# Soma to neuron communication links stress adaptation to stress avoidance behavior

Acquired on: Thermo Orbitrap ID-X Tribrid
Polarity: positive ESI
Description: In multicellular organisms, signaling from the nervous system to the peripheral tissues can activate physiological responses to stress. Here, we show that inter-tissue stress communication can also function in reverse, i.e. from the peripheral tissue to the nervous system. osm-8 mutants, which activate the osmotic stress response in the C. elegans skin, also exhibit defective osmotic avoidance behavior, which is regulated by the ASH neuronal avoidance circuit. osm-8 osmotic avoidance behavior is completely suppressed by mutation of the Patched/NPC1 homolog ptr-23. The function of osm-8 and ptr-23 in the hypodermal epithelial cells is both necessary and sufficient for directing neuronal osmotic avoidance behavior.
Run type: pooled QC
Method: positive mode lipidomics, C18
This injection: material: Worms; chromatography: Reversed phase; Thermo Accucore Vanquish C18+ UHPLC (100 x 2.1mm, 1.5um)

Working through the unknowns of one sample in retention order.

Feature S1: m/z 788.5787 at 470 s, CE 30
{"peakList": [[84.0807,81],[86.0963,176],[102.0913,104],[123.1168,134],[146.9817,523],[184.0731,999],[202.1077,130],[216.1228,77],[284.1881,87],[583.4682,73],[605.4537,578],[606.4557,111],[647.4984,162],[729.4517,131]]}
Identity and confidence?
A weak lead: PS O-37:2, C43H82NO9P, [M+H]+. This scan alone may not settle the call. The spectrum may be mixed.
Fragment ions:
647.4984: C36H72O7P+ loss of C7H11NO2
605.4537: C33H66O7P+ loss of C10H17NO2
583.4682: C31H68O7P+
216.1228: C10H18NO4+
202.1077: C9H16NO4+
184.0731: C5H15NO4P+
123.1168: C9H15+
102.0913: C5H12NO+
86.0963: C5H12N+
84.0807: C5H10N+

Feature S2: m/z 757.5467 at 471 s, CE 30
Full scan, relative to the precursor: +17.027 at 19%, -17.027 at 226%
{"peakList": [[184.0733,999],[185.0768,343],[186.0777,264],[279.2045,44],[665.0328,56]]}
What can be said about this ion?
Tentative composition C41H78N2O8P+. This ion alone may not settle the call.
Fragment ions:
184.0733: C5H15NO4P+

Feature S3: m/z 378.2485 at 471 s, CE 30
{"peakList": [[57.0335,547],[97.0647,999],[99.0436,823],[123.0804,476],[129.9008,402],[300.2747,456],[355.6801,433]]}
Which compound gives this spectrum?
Tentative composition C18H36NO7+. The spectrum may be mixed.
Fragment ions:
123.0804: C8H11O+
99.0436: C5H7O2+
97.0647: C6H9O+
57.0335: C3H5O+

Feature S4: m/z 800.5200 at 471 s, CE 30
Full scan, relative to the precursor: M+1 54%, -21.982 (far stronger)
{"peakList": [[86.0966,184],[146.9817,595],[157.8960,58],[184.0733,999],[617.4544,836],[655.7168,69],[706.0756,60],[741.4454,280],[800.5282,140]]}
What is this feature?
Tentative composition C44H76NNaO8P+.
Fragment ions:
800.5282: C44H76NNaO8P+ precursor
741.4454: C41H67NaO8P+ loss of C3H9N
146.9817: C2H5NaO4P+
86.0966: C5H12N+

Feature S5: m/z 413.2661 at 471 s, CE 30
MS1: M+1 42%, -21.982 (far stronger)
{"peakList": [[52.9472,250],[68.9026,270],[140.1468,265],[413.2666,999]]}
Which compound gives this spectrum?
Composition C24H38NaO4+; not identified further. This scan alone may not settle the call.

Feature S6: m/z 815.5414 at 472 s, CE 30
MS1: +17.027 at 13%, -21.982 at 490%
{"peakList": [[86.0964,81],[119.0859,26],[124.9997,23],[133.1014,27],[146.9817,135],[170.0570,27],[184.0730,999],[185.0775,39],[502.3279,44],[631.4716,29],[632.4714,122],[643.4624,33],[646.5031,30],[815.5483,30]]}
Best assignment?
Probably PE 42:9, C47H76NO8P, as [M+H]+. What was isolated is the M+1 isotope of that ion.

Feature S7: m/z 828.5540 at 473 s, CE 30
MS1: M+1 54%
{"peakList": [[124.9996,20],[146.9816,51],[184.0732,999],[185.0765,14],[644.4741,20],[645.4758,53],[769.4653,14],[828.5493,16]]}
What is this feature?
Probably PC 40:9, C48H78NO8P, as [M+H]+.
Fragment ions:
828.5493: C48H79NO8P+ precursor
184.0732: C5H15NO4P+

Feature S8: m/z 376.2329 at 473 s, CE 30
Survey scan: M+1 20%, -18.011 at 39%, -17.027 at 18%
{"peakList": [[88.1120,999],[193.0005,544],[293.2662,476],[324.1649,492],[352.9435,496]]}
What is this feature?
Tentative composition C18H34NO7+. This scan alone may not settle the call.

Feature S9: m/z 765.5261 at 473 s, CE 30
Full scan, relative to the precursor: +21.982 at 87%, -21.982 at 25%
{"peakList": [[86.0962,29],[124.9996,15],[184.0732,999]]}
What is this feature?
Tentatively CCC=CCC=CCC=CCCCCCCCC(=O)OC(COC(=O)CCCCC=CCC=CCC=CCCCCC)COP(=O)(O)OCCN(C)C or a related isomer (C43H74NO8P, [M+H]+). Class: Glycerophospholipids. What was isolated is the M+1 isotope of that ion.

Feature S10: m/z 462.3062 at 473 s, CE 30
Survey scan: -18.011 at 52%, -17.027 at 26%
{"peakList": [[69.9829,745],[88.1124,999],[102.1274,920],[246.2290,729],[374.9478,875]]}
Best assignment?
Tentative composition C23H44NO8+. This ion alone may not settle the call. Some main peaks are unassigned, so the spectrum may be mixed.

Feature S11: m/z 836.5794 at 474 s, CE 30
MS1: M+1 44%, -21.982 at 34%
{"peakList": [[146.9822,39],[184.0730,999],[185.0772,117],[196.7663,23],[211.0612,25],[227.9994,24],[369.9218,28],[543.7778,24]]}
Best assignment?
Tentative composition C47H83NO9P+.
Fragment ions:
184.0730: C5H15NO4P+

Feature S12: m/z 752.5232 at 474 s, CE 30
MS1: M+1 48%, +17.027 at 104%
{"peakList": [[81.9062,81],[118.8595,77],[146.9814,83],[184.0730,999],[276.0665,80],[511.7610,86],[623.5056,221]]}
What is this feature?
Probably PC 34:5, C42H74NO8P, as [M+H]+. This scan alone may not settle the call.
Fragment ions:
184.0730: C5H15NO4P+

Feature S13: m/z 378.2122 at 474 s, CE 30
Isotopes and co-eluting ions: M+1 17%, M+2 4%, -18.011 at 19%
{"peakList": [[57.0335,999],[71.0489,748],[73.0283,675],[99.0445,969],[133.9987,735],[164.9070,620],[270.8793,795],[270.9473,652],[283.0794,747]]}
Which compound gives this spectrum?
Likely formula C17H28O8 ([M+NH4]+, ion C17H32NO8+). This scan alone may not settle the call.
Fragment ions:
99.0445: C5H7O2+
73.0283: C3H5O2+
71.0489: C4H7O+
57.0335: C3H5O+

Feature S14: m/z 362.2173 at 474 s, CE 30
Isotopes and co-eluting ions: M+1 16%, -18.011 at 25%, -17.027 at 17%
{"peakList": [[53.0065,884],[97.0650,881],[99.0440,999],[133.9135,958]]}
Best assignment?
Composition C17H32NO7+; not identified further. This scan alone may not settle the call.
Fragment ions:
99.0440: C5H7O2+
97.0650: C6H9O+

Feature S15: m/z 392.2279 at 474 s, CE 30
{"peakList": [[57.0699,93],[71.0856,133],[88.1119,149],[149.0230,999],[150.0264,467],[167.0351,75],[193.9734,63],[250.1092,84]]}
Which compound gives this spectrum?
Tentative composition C18H34NO8+. The call may need more than this one scan. The spectrum may be mixed.
Fragment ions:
149.0230: C8H5O3+
71.0856: C5H11+
57.0699: C4H9+

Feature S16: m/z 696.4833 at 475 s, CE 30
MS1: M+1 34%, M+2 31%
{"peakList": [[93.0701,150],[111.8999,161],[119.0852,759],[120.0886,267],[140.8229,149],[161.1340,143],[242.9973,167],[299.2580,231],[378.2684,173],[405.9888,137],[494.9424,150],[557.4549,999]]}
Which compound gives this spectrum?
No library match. No confident formula. By mass alone: 119.0852 C9H11+, 93.0701 C7H9+.

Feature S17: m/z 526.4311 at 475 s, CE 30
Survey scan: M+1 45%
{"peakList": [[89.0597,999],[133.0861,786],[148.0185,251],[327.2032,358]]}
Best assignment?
Likely formula C27H56O8 ([M+NH4]+, ion C27H60NO8+). This scan alone may not settle the call.
Structure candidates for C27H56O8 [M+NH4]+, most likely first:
CCCCCCCCCCCCCOCCOCCOCCOCCOCCOCCOCCO (0.21)
CCCCCCCCCCCC(C)OCCOCCOCCOCCOCCOCCOCCO (in silico) (0.05)
not listed (0.74)

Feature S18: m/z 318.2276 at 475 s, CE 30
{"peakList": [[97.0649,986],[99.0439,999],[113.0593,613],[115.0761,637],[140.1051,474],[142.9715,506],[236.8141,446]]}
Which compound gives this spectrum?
Tentative composition C16H32NO5+. This scan alone may not settle the call. The spectrum may be mixed.
Fragment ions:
115.0761: C6H11O2+
113.0593: C6H9O2+
99.0439: C5H7O2+
97.0649: C6H9O+

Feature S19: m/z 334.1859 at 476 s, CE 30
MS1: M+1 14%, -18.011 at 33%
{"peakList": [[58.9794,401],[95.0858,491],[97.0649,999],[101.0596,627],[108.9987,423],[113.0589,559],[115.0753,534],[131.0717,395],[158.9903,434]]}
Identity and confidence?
Likely formula C15H24O7 ([M+NH4]+, ion C15H28NO7+). This scan alone may not settle the call.
Fragment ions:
115.0753: C6H11O2+
113.0589: C6H9O2+
101.0596: C5H9O2+
97.0649: C6H9O+
95.0858: C7H11+

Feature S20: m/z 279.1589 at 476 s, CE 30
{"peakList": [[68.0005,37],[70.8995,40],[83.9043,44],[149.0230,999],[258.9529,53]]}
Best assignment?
Likely formula C16H22O4 ([M+H]+, ion C16H23O4+). Class: Benzene and substituted derivatives.
Fragment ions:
149.0230: C8H5O3+ loss of C8H18O
Structure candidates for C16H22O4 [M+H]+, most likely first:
Dibutyl phthalate, CCCCOC(=O)c1ccccc1C(=O)OCCCC (0.26)
Octyl hydrogen phthalate, CCCCCCCCOC(=O)c1ccccc1C(=O)O (0.05)
Diisobutyl phthalate, CC(C)COC(=O)c1ccccc1C(=O)OCC(C)C (0.05)
not listed (0.64)

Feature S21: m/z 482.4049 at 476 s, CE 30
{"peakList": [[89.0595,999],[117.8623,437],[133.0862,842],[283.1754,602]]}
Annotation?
Likely formula C25H52O7 ([M+NH4]+, ion C25H56NO7+). Class: Organooxygen compounds. This scan alone may not settle the call.
Fragment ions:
283.1754: C12H27O7+ loss of C13H29N
Structure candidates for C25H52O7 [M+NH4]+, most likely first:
CCCCCCCCCCCCCOCCOCCOCCOCCOCCOCCO (0.30)
CCCCCCCCCCCC(C)OCCOCCOCCOCCOCCOCCO (in silico) (0.04)
CC(C)CCCCCCCCCCOCCOCCOCCOCCOCCOCCO (0.03)
not listed (0.63)

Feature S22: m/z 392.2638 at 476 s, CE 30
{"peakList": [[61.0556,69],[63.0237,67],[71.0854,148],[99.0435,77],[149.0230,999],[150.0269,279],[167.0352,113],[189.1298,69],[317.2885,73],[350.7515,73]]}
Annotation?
Tentative composition C19H38NO7+. The call may need more than this one scan. The spectrum may be mixed.
Fragment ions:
149.0230: C8H5O3+
99.0435: C5H7O2+
71.0854: C5H11+
63.0237: C5H3+

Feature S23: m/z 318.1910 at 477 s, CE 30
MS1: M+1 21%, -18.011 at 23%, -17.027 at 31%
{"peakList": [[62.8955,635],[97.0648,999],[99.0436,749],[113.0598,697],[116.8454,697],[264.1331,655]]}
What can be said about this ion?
Likely formula C15H24O6 ([M+NH4]+, ion C15H28NO6+). This scan alone may not settle the call.
Fragment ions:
113.0598: C6H9O2+
99.0436: C5H7O2+
97.0648: C6H9O+

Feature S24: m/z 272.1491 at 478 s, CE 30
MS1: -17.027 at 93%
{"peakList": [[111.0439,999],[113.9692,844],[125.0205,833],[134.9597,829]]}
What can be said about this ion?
Composition C13H22NO5+; not identified further. This scan alone may not settle the call. Some main peaks are unassigned, so the spectrum may be mixed.

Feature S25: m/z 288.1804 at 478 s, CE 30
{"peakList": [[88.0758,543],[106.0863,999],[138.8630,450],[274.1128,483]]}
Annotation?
Tentative composition C14H26NO5+. The spectrum may be mixed.
Fragment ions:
106.0863: C4H12NO2+ loss of C10H14O3
88.0758: C4H10NO+

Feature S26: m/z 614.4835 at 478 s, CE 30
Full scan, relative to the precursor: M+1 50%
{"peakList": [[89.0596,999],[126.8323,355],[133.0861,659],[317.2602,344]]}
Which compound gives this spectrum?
Likely formula C31H64O10 ([M+NH4]+, ion C31H68NO10+).
Fragment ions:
133.0861: C6H13O3+
89.0596: C4H9O2+
Structure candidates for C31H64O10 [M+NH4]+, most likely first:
CCCCCCCCCCCCCOCCOCCOCCOCCOCCOCCOCCOCCOCCO (0.24)
not listed (0.76)

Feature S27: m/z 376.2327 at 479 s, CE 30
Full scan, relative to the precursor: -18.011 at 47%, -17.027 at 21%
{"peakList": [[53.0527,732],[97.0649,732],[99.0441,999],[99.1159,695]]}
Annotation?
Tentative composition C18H34NO7+. This scan alone may not settle the call.
Fragment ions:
99.1159: C7H15+
99.0441: C5H7O2+
97.0649: C6H9O+

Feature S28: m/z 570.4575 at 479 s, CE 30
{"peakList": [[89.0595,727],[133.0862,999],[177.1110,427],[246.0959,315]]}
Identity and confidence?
Likely formula C29H60O9 ([M+NH4]+, ion C29H64NO9+).
Fragment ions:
177.1110: C8H17O4+
133.0862: C6H13O3+
89.0595: C4H9O2+

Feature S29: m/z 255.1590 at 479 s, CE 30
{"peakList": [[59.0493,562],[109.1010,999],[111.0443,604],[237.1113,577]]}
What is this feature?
Tentative composition C14H23O4+. The spectrum may be mixed.
Fragment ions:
111.0443: C6H7O2+ loss of C8H16O2
109.1010: C8H13+ loss of C6H10O4
59.0493: C3H7O+ loss of C11H16O3
